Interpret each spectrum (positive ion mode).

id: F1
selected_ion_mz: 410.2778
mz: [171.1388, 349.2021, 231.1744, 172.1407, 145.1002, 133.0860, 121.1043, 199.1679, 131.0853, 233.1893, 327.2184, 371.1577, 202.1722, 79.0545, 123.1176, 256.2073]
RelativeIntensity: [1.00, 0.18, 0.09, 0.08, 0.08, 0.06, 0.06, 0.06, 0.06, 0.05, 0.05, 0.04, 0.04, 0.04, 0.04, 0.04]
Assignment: Fragments with one fitting formula: 171.1388 C10H19O2+, 133.0860 C6H13O3+, 131.0853 C10H11+. No confident formula. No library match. Retention 3.9 min.

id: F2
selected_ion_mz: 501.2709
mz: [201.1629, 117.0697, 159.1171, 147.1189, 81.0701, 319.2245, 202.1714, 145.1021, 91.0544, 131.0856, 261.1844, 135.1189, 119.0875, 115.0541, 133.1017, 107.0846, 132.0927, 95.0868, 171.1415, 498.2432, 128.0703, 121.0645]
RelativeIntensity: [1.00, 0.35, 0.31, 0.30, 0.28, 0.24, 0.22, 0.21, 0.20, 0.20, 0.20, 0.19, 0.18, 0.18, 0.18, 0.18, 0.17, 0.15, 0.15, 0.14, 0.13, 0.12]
assignment: ["C15H21+", "C9H9+", "C12H15+", null, "C6H9+", "C20H31O3+ (loss of C5H10O7)", "C15H22+•", null, "C7H7+", "C10H11+", "C17H25O2+", null, null, "C9H7+", "C10H13+", "C8H11+", "C10H12+•", null, null, null, null, "C8H9O+"]
Assignment: C25H41O10+; most likely C25H40O10 as [M+H]+. No structure assigned. Estimated probability 0.76. Retention 3.9 min.

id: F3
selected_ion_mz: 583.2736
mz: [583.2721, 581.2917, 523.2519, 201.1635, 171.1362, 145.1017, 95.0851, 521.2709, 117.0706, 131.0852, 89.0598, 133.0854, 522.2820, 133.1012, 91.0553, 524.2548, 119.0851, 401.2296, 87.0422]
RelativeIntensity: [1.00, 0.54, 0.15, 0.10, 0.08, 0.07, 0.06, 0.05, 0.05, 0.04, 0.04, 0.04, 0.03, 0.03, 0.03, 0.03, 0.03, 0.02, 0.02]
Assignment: Ion formula probably C27H44NaO12+. A better scan would help confirm this. Retention 3.9 min.

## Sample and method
Sample origin: Homo sapiens
Acquired on: maXis
Study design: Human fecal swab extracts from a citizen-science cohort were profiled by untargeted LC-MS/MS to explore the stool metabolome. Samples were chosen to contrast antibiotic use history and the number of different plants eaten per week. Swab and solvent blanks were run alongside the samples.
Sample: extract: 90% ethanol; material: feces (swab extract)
Data set: AMG 500 09202016
